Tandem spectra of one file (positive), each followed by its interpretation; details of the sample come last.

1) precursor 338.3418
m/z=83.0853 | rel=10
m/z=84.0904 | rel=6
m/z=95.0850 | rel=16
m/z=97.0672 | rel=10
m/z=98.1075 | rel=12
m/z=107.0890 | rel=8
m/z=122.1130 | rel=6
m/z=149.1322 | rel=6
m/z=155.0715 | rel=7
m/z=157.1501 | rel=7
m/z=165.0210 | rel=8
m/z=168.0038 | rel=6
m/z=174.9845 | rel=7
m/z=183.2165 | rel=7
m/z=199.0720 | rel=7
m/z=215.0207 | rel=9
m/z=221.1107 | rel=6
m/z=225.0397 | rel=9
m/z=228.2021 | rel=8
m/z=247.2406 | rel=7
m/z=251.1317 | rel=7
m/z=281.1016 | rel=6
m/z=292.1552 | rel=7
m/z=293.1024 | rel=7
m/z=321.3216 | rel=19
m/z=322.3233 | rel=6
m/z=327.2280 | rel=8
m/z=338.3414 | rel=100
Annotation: Best ion formula, uncertain: C22H44NO+. This scan alone may not settle the call. tR 10.5 min.

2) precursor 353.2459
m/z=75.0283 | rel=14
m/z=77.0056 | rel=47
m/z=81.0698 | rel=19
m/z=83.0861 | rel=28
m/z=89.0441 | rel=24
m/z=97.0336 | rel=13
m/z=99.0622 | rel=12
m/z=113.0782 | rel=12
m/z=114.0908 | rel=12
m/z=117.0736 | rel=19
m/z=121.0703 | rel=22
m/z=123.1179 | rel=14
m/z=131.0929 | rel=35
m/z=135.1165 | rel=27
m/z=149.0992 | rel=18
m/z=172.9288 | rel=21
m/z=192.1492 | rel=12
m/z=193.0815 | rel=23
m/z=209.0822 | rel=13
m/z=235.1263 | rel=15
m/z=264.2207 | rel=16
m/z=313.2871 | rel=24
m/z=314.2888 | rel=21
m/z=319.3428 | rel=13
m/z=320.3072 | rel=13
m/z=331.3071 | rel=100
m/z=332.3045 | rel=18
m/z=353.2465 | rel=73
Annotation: Ion formula C22H34NaO2+; adduct and structure open. Another ion of the same compound would help confirm this. Some main peaks are unassigned, so the spectrum may be mixed. tR 10.5 min.

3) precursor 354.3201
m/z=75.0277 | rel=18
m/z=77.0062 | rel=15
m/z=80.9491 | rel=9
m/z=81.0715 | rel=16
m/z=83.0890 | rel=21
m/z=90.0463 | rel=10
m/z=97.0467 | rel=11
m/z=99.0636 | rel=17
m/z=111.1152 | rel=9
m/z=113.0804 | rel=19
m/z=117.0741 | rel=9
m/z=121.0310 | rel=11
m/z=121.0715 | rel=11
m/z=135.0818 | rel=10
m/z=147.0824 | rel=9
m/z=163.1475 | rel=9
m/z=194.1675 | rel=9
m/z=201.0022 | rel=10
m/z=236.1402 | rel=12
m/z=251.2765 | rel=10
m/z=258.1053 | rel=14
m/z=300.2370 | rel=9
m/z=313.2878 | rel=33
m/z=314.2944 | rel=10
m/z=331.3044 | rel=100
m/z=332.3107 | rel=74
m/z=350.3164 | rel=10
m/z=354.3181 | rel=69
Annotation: Low-mass fragments fit 81.0715 C6H9+. tR 10.5 min.

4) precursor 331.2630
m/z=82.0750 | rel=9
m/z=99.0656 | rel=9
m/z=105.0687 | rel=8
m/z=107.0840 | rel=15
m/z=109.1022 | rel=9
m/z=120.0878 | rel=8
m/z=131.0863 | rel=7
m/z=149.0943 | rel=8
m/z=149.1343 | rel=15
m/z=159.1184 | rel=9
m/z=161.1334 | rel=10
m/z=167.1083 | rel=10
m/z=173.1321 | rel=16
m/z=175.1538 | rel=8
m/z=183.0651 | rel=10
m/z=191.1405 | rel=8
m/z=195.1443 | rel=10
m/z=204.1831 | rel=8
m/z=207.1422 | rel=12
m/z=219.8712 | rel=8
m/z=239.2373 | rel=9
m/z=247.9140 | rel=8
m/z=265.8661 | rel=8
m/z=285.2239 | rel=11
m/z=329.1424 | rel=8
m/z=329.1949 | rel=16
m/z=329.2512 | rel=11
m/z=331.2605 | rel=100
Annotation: Mass differences fit C2H6O to 285.2239. Low-mass fragments fit 161.1334 C12H17+, 159.1184 C12H15+, 149.1343 C11H17+, 131.0863 C10H11+, 109.1022 C8H13+, 99.0656 C3H7N4+. tR 10.5 min.

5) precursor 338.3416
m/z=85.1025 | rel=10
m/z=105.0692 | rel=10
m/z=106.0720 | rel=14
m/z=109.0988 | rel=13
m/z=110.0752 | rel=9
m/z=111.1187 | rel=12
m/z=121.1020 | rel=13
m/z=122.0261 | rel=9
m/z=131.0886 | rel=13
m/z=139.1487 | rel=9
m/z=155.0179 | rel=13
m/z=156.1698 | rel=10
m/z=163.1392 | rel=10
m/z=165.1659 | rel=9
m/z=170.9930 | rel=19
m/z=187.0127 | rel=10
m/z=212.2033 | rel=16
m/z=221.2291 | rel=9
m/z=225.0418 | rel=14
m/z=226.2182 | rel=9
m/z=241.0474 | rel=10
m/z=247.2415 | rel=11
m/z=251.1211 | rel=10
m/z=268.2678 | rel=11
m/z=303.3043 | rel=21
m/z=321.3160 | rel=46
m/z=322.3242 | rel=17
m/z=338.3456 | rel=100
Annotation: Best ion formula, uncertain: C22H44NO+. tR 10.5 min.

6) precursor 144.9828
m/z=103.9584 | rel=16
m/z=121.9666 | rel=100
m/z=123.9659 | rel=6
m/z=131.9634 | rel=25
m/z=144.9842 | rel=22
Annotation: Likely inorganic or metal-containing ion. This scan alone may not settle the call. (p = 0.59). tR 10.5 min.

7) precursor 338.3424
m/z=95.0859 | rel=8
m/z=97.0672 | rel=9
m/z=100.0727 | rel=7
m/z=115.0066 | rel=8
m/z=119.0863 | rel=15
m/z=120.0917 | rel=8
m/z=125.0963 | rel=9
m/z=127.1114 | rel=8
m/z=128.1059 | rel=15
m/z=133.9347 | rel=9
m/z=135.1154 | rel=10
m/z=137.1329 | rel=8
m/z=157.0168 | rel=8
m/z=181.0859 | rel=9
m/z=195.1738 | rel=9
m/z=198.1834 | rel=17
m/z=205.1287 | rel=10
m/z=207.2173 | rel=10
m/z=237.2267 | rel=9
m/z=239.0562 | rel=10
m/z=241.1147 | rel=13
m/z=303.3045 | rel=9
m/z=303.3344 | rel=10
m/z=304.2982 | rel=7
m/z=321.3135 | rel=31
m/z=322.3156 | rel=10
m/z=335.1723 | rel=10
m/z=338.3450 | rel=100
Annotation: Best ion formula, uncertain: C22H44NO+. tR 10.5 min.

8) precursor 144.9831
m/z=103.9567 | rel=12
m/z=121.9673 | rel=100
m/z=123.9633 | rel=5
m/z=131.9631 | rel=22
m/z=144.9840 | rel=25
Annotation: Likely inorganic or metal-containing ion. This scan alone may not settle the call. (p = 0.56). tR 10.5 min.

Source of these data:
Sample origin: Mus musculus
Acquired on: maXis 4G
Preparation in this study: Plasma extracted with 100% methanol, lyophilized, resuspended in 50:50 methanol:water; undiluted and 10x dilution injected; LC-MS/MS on maXis 4G qTOF.
Material: peripheral blood plasma
Extract: methanol
Setting: germ-free
Dose: undiluted
Study: GF vs SPF murine portal peripheral blood
Repository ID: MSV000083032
